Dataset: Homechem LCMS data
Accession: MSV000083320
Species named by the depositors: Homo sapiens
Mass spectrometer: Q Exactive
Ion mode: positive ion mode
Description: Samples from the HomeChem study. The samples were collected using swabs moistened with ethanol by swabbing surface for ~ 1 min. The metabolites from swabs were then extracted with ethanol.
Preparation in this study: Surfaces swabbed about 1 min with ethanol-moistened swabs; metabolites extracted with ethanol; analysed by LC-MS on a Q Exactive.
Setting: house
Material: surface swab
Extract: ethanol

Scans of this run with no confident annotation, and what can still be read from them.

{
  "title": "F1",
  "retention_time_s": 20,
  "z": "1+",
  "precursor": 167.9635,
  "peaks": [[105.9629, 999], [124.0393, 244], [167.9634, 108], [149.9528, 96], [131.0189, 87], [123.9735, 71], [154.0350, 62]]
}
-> Reads as inorganic or metal-containing ion.

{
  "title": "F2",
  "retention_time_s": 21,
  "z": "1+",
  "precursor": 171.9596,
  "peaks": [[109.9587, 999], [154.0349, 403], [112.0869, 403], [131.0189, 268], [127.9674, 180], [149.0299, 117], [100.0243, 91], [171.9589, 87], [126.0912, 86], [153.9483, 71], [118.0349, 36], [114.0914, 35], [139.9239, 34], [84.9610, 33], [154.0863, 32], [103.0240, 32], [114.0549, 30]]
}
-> No annotation.

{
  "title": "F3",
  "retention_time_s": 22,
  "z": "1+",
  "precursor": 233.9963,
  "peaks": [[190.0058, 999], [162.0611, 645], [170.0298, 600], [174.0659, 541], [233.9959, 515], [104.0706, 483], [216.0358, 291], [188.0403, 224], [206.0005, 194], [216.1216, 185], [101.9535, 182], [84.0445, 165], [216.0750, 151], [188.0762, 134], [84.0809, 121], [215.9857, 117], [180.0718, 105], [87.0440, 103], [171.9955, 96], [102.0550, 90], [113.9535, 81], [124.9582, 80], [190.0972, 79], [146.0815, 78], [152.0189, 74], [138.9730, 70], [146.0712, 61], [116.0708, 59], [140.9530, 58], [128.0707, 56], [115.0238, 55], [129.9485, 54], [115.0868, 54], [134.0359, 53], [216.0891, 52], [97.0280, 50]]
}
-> Mass differences fit H2O to 215.9857, CO to 206.0005, CO2 to 190.0058, C5H8O4 to 101.9535.

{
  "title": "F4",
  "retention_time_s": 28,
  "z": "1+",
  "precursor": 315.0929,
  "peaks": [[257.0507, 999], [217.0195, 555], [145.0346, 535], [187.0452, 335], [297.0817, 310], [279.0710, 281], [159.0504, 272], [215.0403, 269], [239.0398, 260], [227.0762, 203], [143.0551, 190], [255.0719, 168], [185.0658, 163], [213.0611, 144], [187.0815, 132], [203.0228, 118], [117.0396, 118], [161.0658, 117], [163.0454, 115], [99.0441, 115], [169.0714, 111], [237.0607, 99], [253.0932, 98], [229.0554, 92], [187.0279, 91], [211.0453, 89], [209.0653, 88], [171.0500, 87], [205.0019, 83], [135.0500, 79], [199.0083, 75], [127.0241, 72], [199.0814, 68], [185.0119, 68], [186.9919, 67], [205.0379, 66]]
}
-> Mass differences fit H2O to 297.0817, 2 H2O to 279.0710, C2H4O2 to 255.0719. Small ions: 99.0441 C5H7O2+.

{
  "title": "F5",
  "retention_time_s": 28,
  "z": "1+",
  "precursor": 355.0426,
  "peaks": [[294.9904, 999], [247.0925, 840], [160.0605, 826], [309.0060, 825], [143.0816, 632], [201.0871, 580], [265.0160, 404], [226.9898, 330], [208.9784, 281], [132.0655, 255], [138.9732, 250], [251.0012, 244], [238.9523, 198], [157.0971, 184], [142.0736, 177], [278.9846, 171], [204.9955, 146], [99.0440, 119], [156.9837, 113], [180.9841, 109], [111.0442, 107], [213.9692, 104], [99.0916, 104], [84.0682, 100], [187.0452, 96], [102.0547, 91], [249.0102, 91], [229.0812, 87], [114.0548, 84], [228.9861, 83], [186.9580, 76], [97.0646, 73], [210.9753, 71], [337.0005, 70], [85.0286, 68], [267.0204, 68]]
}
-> Small ions: 160.0605 C6H10NO4+, 157.0971 C7H13N2O2+, 143.0816 C6H11N2O2+, 132.0655 C5H10NO3+, 114.0548 C5H8NO2+, 111.0442 C6H7O2+, 102.0547 C4H8NO2+, 99.0916 C5H11N2+, 99.0440 C5H7O2+, 97.0646 C6H9O+, 85.0286 C4H5O2+.

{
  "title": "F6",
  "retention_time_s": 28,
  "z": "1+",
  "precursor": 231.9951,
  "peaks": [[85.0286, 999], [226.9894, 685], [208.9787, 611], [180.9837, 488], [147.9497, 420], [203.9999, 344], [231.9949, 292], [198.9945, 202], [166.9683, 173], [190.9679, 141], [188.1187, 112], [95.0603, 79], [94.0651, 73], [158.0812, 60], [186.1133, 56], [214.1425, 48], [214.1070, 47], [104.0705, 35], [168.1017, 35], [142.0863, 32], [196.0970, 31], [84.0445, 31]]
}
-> Mass differences fit CO to 203.9999.

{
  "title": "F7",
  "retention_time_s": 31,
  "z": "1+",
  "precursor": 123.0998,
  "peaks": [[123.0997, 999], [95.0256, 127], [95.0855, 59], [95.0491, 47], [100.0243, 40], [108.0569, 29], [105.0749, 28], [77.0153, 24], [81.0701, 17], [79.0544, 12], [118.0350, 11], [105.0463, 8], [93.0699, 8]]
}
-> Tentative composition C8H12N+. What was isolated is the M+1 isotope of that ion.

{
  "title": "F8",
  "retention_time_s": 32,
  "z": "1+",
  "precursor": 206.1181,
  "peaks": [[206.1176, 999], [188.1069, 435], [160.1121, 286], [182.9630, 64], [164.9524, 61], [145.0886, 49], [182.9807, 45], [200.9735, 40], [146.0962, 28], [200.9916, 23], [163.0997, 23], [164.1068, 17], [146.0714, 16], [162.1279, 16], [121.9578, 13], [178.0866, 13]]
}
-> Likely formula C12H15NO2 ([M+H]+, ion C12H16NO2+).
Annotated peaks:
  206.1176 C12H16NO2+ (precursor)
  188.1069 C12H14NO+ (H2O lost)
  160.1121 C11H14N+ (CH2O2 lost)
  146.0962 C10H12N+ (C2H4O2 lost)
  145.0886 C10H11N+•

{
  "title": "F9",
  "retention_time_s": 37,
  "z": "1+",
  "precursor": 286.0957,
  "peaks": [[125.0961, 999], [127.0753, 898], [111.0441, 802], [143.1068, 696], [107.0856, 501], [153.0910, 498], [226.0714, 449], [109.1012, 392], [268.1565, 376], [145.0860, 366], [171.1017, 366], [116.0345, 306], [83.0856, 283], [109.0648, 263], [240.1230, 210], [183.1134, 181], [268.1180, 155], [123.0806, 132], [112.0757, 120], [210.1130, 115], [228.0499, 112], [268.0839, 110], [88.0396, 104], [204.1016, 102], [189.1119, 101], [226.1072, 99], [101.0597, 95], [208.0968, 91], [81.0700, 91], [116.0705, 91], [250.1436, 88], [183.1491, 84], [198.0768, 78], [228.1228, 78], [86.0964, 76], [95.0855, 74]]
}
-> Mass differences fit H2O to 268.0839. Small ions: 171.1017 C9H15O3+, 145.0860 C7H13O3+, 143.1068 C8H15O2+, 127.0753 C7H11O2+, 125.0961 C8H13O+, 116.0705 C5H10NO2+, 116.0345 C4H6NO3+, 112.0757 C6H10NO+, 111.0441 C6H7O2+, 109.1012 C8H13+, 109.0648 C7H9O+, 107.0856 C8H11+, 101.0597 C5H9O2+, 95.0855 C7H11+, 88.0396 C3H6NO2+, 86.0964 C5H12N+, 83.0856 C6H11+, 81.0700 C6H9+. Tentative formulas, best first: C9H20NO7S+ (71% of fragment height).

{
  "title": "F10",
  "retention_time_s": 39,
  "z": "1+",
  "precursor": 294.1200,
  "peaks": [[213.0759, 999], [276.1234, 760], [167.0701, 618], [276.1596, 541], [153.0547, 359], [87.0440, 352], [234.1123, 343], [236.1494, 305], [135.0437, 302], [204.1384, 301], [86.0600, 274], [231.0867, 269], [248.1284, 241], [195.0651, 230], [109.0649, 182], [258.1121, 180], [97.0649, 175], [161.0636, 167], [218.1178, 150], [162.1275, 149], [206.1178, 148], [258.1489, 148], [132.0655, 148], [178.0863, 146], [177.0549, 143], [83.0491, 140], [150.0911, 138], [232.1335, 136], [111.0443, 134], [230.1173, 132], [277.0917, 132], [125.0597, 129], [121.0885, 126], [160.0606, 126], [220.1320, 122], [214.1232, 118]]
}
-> Small ions: 162.1275 C11H16N+, 160.0606 C6H10NO4+, 150.0911 C9H12NO+, 132.0655 C5H10NO3+, 125.0597 C7H9O2+, 111.0443 C6H7O2+, 109.0649 C7H9O+, 97.0649 C6H9O+, 87.0440 C4H7O2+, 86.0600 C4H8NO+, 83.0491 C5H7O+.

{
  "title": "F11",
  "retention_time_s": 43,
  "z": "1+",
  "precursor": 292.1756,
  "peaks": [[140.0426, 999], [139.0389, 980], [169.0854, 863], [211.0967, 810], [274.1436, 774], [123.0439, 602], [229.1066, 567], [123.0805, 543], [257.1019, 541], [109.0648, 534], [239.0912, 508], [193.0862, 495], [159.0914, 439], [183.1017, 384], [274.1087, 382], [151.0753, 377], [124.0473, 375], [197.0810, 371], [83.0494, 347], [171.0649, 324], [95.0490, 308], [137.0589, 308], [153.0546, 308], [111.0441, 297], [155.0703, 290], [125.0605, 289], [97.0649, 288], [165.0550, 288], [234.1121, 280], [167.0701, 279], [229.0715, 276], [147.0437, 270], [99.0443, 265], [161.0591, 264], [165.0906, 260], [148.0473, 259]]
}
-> Likely formula C13H25NO6 ([M+H]+, ion C13H26NO6+). A better scan would help confirm this.
Annotated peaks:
  229.1066 C11H17O5+ (C2H9NO lost)
  211.0967 C11H15O4+ (C2H11NO2 lost)
  197.0810 C10H13O4+ (C3H13NO2 lost)
  193.0862 C11H13O3+ (C2H13NO3 lost)
  183.1017 C10H15O3+ (C3H11NO3 lost)
  165.0906 C10H13O2+ (C3H13NO4 lost)
  161.0591 C10H9O2+ (C3H17NO4 lost)
  155.0703 C8H11O3+ (C5H15NO3 lost)
  153.0546 C8H9O3+ (C5H17NO3 lost)
  151.0753 C9H11O2+ (C4H15NO4 lost)
  147.0437 C9H7O2+ (C4H19NO4 lost)
  139.0389 C7H7O3+ (C6H19NO3 lost)
  137.0589 C8H9O2+ (C5H17NO4 lost)
  125.0605 C7H9O2+ (C6H17NO4 lost)
  123.0439 C7H7O2+ (C6H19NO4 lost)
  111.0441 C6H7O2+ (C7H19NO4 lost)
  109.0648 C7H9O+ (C6H17NO5 lost)
  99.0443 C5H7O2+ (C8H19NO4 lost)
  97.0649 C6H9O+ (C7H17NO5 lost)
  95.0490 C6H7O+ (C7H19NO5 lost)
  83.0494 C5H7O+

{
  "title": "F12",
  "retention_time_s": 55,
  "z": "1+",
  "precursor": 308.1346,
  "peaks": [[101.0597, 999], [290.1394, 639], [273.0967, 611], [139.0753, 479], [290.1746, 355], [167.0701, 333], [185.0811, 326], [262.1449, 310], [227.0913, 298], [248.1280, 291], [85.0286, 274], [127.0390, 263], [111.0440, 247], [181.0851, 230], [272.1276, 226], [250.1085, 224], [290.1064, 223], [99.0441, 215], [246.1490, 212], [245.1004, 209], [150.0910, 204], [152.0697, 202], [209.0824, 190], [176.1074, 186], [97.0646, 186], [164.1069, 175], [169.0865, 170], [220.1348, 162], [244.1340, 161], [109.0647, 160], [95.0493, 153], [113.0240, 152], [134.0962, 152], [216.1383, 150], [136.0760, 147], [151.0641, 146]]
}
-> Mass differences fit H2O + NH3 to 273.0967. Small ions: 169.0865 C9H13O3+, 150.0910 C9H12NO+, 127.0390 C6H7O3+, 111.0440 C6H7O2+, 109.0647 C7H9O+, 101.0597 C5H9O2+, 99.0441 C5H7O2+, 97.0646 C6H9O+, 95.0493 C6H7O+, 85.0286 C4H5O2+.

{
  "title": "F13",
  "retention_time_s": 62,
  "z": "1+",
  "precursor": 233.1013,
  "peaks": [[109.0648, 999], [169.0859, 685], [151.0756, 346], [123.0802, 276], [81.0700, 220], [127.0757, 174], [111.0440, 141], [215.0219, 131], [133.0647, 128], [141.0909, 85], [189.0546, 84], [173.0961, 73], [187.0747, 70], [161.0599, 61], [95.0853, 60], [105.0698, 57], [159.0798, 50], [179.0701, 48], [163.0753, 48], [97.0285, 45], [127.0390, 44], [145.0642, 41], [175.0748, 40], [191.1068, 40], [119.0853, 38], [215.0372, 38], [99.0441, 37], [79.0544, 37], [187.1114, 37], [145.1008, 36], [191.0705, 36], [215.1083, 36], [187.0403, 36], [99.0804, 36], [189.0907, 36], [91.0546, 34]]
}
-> Tentative composition C10H17O6+. Another ion of the same compound would help confirm this.
Annotated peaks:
  179.0701 C10H11O3+ (3 H2O lost)
  169.0859 C9H13O3+ (CH2O2 + H2O lost)
  161.0599 C10H9O2+ (H8O4 lost)
  151.0756 C9H11O2+ (CH6O4 lost)
  141.0909 C8H13O2+ (C2H4O4 lost)
  133.0647 C9H9O+ (CH8O5 lost)
  127.0757 C7H11O2+ (C3H6O4 lost)
  127.0390 C6H7O3+ (C4H10O3 lost)
  111.0440 C6H7O2+ (C4H10O4 lost)
  109.0648 C7H9O+ (C3H8O5 lost)
  105.0698 C8H9+ (C2H8O6 lost)
  97.0285 C5H5O2+ (C5H12O4 lost)
  95.0853 C7H11+ (C3H6O6 lost)
  81.0700 C6H9+ (C4H8O6 lost)

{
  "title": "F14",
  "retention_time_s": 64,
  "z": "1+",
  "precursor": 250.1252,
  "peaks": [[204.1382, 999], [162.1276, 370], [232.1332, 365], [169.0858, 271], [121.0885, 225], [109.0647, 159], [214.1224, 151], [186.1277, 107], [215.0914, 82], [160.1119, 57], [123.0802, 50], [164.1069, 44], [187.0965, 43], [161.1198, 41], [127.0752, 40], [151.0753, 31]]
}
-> Small ions: 162.1276 C11H16N+, 160.1119 C11H14N+, 109.0647 C7H9O+.

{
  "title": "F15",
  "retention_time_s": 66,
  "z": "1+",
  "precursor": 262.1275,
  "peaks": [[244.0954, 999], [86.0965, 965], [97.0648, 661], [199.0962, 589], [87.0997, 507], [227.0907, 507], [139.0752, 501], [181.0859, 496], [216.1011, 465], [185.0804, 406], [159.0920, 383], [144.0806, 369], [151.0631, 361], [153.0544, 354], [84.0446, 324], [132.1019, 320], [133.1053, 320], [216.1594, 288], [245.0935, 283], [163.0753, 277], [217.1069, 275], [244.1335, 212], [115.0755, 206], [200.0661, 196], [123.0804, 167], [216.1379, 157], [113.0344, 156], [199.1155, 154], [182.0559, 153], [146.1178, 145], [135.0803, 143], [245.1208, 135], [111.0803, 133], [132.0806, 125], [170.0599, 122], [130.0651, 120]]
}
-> Tentative composition C11H20NO6+. A better scan would help confirm this.
Annotated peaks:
  227.0907 C11H15O5+ (H2O + NH3 lost)
  217.1069 C10H17O5+ (CH3NO lost)
  199.0962 C10H15O4+ (CH5NO2 lost)
  185.0804 C9H13O4+ (C2H7NO2 lost)
  181.0859 C10H13O3+ (CH7NO3 lost)
  163.0753 C10H11O2+ (CH9NO4 lost)
  153.0544 C8H9O3+ (C3H11NO3 lost)
  151.0631 C8H9NO2+•
  146.1178 C7H16NO2+ (C4H4O4 lost)
  144.0806 C10H10N+ (CH10O6 lost)
  139.0752 C8H11O2+ (C3H9NO4 lost)
  135.0803 C9H11O+ (C2H9NO5 lost)
  132.1019 C6H14NO2+ (C5H6O4 lost)
  132.0806 C9H10N+ (C2H10O6 lost)
  130.0651 C9H8N+ (C2H12O6 lost)
  115.0755 C6H11O2+ (C5H9NO4 lost)
  111.0803 C7H11O+ (C4H9NO5 lost)
  97.0648 C6H9O+ (C5H11NO5 lost)
  86.0965 C5H12N+ (C6H8O6 lost)
  84.0446 C4H6NO+ (C7H14O5 lost)

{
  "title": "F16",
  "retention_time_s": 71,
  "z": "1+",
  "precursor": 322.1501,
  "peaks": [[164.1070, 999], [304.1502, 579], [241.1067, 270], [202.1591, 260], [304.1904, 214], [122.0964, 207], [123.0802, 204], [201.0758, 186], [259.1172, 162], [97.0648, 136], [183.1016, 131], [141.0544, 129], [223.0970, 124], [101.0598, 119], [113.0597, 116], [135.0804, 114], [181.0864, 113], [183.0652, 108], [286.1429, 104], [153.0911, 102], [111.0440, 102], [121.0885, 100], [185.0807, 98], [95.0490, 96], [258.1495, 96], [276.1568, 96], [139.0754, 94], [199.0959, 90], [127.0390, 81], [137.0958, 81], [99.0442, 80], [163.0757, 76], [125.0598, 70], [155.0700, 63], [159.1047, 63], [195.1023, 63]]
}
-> Small ions: 155.0700 C8H11O3+, 153.0911 C9H13O2+, 141.0544 C7H9O3+, 127.0390 C6H7O3+, 125.0598 C7H9O2+, 122.0964 C8H12N+, 113.0597 C6H9O2+, 111.0440 C6H7O2+, 101.0598 C5H9O2+, 99.0442 C5H7O2+, 97.0648 C6H9O+, 95.0490 C6H7O+.
